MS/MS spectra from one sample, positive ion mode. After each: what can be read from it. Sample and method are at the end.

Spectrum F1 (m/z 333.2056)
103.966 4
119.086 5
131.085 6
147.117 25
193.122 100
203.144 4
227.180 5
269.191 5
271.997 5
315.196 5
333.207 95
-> Tentatively Marrubiin, CC1CC2OC(=O)C3(C)CCCC(C)(C23)C1(O)CCc1ccoc1 or a related isomer (C20H28O4, [M+H]+). (p = 0.53). Eluted at 3.2 min.
Peak assignments: m/z 333.207 C20H29O4+ precursor; m/z 315.196 C20H27O3+; m/z 269.191 C19H25O+; m/z 227.180 C17H23+; m/z 193.122 C12H17O2+; m/z 147.117 C11H15+; m/z 131.085 C10H11+; m/z 119.086 C9H11+
Candidates for C20H28O4 [M+H]+, with the chance of each: Marrubiin, CC1CC2OC(=O)C3(C)CCCC(C)(C23)C1(O)CCc1ccoc1 (48%); CC1CCC2C3(C)CCCC2(OC3=O)C1(C)CCC1=CC(=O)OC1 (23%); CC(=CC1CC(C)=CC(=O)O1)CCCC(C)C1=CC(=O)C(C)(C)O1 (4%); something else (25%)

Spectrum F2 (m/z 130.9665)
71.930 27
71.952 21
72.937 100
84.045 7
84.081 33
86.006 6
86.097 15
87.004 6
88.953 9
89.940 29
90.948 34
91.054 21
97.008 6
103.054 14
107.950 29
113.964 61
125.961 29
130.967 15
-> Likely inorganic or metal-containing ion. (p = 0.80). Eluted at 3.0 min.

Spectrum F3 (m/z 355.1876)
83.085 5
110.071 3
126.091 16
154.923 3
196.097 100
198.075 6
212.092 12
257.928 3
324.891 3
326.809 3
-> Ion formula probably C20H28NaO4+. This ion alone may not settle the call. Much of the strong signal is not assigned to this ion. Eluted at 3.1 min.

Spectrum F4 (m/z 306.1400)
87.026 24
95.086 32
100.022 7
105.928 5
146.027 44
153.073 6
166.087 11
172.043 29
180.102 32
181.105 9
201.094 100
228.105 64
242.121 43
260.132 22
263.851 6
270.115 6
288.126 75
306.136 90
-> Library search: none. Formula: undetermined. Small ions: 95.086 C7H11+. Eluted at 3.1 min.

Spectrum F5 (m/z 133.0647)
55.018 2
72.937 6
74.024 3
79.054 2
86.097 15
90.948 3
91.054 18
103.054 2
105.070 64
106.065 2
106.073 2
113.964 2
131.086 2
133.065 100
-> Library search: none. Formula: undetermined. Precursor loses CO to 105.070, C2H2O to 91.054. Small ions: 105.070 C8H9+, 91.054 C7H7+, 86.097 C5H12N+. Eluted at 3.3 min.

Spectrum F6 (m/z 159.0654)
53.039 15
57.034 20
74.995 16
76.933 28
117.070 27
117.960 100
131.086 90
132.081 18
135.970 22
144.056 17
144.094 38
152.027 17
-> Ion formula probably C7H11O4+. A better scan would help confirm this. Eluted at 3.0 min.

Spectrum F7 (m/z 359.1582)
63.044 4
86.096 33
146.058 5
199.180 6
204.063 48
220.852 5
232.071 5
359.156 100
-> Likely formula C17H24N2O5 ([M+Na]+, ion C17H24N2NaO5+). A better scan would help confirm this. (p = 0.71). Eluted at 3.2 min.
Peak assignments: m/z 359.156 C17H24N2NaO5+ precursor; m/z 232.071 C11H13NaO4+•; m/z 204.063 C9H11NNaO3+; m/z 146.058 C7H9NNaO+; m/z 86.096 C5H12N+; m/z 63.044 C2H7O2+

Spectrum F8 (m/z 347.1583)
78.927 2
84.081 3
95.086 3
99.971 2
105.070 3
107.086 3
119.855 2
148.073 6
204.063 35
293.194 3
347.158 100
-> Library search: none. Formula: undetermined. Small ions: 107.086 C8H11+, 105.070 C8H9+, 84.081 C5H10N+. Eluted at 3.1 min.

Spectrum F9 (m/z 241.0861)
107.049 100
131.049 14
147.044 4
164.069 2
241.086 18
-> Likely formula C15H12O3 ([M+H]+, ion C15H13O3+). (p = 0.76). Eluted at 2.9 min.
Peak assignments: m/z 241.086 C15H13O3+ precursor; m/z 131.049 C9H7O+; m/z 107.049 C7H7O+
Candidates, with the chance of each: Phenoxodiol, Oc1ccc(C2=Cc3ccc(O)cc3OC2)cc1 as [M+H]+ (26%); 6a,11a-dihydro-6H-[1]benzofuro[3,2-c]chromen-3-ol, Oc1ccc2c(c1)OCC1c3ccccc3OC21 as [M+H]+ (6%); tetrahydrodaidzein, Oc1ccc(C2COc3cc(O)ccc3C2O)cc1 as [M+H-H2O]+ (4%); 4-(2H-chromen-3-yl)benzene-1,3-diol, Oc1ccc(C2=Cc3ccccc3OC2)c(O)c1 as [M+H]+ (4%); something else (60%)

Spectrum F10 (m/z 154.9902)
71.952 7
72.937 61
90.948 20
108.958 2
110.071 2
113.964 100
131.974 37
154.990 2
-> Likely inorganic or metal-containing ion. (p = 0.80). Eluted at 3.3 min.

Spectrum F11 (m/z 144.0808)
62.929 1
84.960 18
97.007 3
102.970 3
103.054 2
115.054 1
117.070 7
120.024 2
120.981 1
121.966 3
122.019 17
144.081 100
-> The ion is C10H10N+. This ion alone may not settle the call. Eluted at 3.1 min.

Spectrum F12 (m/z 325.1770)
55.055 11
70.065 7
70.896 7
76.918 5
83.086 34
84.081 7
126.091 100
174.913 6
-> Ion formula probably C16H25N2O5+. This ion alone may not settle the call. (p = 0.59). Eluted at 2.9 min.
Peak assignments: m/z 126.091 C7H12NO+; m/z 84.081 C5H10N+; m/z 83.086 C6H11+; m/z 70.065 C4H8N+; m/z 55.055 C4H7+

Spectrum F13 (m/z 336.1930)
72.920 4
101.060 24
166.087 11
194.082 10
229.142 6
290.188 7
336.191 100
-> Likely formula C17H25N3O4 ([M+H]+, ion C17H26N3O4+). (p = 0.72). Eluted at 2.9 min.
Peak assignments: m/z 336.191 C17H26N3O4+ precursor; m/z 229.142 C12H21O4+; m/z 194.082 C10H12NO3+; m/z 166.087 C9H12NO2+; m/z 101.060 C5H9O2+

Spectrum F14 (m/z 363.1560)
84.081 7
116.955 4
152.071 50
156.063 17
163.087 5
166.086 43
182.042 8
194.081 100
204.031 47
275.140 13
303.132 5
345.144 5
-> Ion formula probably C18H23N2O6+. (p = 0.50). Eluted at 2.9 min.
Peak assignments: m/z 345.144 C18H21N2O5+; m/z 194.081 C10H12NO3+; m/z 166.086 C9H12NO2+; m/z 163.087 C9H11N2O+; m/z 152.071 C8H10NO2+; m/z 84.081 C5H10N+

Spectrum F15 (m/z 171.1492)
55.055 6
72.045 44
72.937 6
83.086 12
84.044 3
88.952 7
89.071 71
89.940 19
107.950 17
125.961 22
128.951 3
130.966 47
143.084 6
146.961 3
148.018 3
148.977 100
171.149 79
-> Ion formula probably C9H19N2O+. Eluted at 3.2 min.

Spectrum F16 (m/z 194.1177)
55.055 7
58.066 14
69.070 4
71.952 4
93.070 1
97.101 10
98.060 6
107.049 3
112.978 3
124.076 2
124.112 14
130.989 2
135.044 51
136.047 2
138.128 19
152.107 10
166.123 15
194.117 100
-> Likely formula C11H15NO2 ([M+H]+, ion C11H16NO2+). (p = 0.70). Eluted at 3.0 min.
Peak assignments: m/z 194.117 C11H16NO2+ precursor; m/z 166.123 C10H16NO+; m/z 152.107 C9H14NO+; m/z 138.128 C9H16N+; m/z 135.044 C8H7O2+; m/z 124.112 C8H14N+; m/z 124.076 C7H10NO+; m/z 107.049 C7H7O+; m/z 98.060 C5H8NO+; m/z 97.101 C7H13+; m/z 69.070 C5H9+; m/z 58.066 C3H8N+; m/z 55.055 C4H7+

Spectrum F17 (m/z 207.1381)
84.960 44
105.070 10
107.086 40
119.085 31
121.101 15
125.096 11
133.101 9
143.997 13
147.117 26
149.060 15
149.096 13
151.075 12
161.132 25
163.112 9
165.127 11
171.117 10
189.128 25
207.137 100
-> Ion formula probably C13H19O2+. (p = 0.81). Eluted at 3.2 min.
Peak assignments: m/z 207.137 C13H19O2+ precursor; m/z 189.128 C13H17O+; m/z 171.117 C13H15+; m/z 165.127 C11H17O+; m/z 163.112 C11H15O+; m/z 161.132 C12H17+; m/z 151.075 C9H11O2+; m/z 149.096 C10H13O+; m/z 149.060 C9H9O2+; m/z 147.117 C11H15+; m/z 133.101 C10H13+; m/z 125.096 C8H13O+; m/z 121.101 C9H13+; m/z 119.085 C9H11+; m/z 107.086 C8H11+; m/z 105.070 C8H9+

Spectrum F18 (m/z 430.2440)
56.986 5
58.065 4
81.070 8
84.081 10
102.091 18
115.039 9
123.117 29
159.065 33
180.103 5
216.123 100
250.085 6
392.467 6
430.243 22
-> [M+H]+ of C21H35NO8, probably COC(=O)CCC(=O)OCCN1C(C)(C)CC(OC(=O)CCC(=O)OC)CC1(C)C. Class: Carboxylic acids and derivatives. (p = 0.76). Eluted at 3.1 min.
Peak assignments: m/z 430.243 C21H36NO8+ precursor; m/z 216.123 C10H18NO4+; m/z 180.103 C10H14NO2+; m/z 159.065 C7H11O4+ from *CCOC(=O)CCC(=O)OC; m/z 123.117 C9H15+; m/z 115.039 C5H7O3+ from *C(=O)CCC(=O)OC; m/z 102.091 C5H12NO+; m/z 84.081 C5H10N+ tetrahydropyridinium (piperidine type); m/z 81.070 C6H9+
Candidates for C21H35NO8 [M+H]+, with the chance of each: COC(=O)CCC(=O)OCCN1C(C)(C)CC(OC(=O)CCC(=O)OC)CC1(C)C (76%); something else (24%)

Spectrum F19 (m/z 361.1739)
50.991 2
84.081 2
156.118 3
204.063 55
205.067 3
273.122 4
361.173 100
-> Ion formula probably C17H26N2NaO5+. A better scan would help confirm this. (p = 0.83). Eluted at 3.3 min.
Peak assignments: m/z 361.173 C17H26N2NaO5+ precursor; m/z 273.122 C13H18N2NaO3+; m/z 204.063 C9H11NNaO3+; m/z 84.081 C5H10N+

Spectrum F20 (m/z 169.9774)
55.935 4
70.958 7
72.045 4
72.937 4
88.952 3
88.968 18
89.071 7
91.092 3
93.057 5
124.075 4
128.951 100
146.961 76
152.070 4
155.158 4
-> Likely inorganic or metal-containing ion. (p = 0.80). Eluted at 3.1 min.

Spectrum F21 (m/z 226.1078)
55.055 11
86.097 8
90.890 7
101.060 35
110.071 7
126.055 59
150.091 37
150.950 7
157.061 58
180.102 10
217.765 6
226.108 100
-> Ion formula probably C11H16NO4+. (p = 0.73). Eluted at 2.9 min.
Peak assignments: m/z 226.108 C11H16NO4+ precursor; m/z 180.102 C10H14NO2+; m/z 150.091 C9H12NO+; m/z 126.055 C6H8NO2+; m/z 101.060 C5H9O2+; m/z 86.097 C5H12N+; m/z 55.055 C4H7+

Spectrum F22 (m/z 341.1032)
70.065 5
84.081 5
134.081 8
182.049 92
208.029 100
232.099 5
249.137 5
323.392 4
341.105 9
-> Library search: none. Formula: undetermined. Small ions: 134.081 C5H12NO3+, 84.081 C5H10N+, 70.065 C4H8N+. Eluted at 2.9 min.

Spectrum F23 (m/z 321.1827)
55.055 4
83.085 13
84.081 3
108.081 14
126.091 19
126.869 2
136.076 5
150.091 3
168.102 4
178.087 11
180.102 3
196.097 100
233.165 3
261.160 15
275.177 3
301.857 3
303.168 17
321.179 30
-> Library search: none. Formula: undetermined. Small ions: 126.091 C7H12NO+, 108.081 C7H10N+, 83.085 C6H11+. Eluted at 3.1 min.

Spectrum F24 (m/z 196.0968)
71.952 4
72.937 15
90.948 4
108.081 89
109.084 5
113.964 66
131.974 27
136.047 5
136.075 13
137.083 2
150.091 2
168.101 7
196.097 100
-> Likely formula C10H13NO3 ([M+H]+, ion C10H14NO3+). Eluted at 3.2 min.

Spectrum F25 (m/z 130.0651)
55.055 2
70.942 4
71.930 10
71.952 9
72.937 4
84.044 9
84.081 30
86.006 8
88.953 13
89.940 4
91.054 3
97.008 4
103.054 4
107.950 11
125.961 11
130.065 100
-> The ion is C9H8N+. Possibly formed in the source. Eluted at 3.2 min.

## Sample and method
Sample origin: Rattus
MS platform: Q Exactive
Study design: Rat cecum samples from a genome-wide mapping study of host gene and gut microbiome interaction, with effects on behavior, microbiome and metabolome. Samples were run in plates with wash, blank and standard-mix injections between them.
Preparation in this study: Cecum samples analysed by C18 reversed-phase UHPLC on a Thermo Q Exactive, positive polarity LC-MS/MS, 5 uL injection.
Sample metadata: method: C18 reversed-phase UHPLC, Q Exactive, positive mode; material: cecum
Data set: SEED - Rat Cecum
Keywords: SEED, CMI, rat, cecum
Accession: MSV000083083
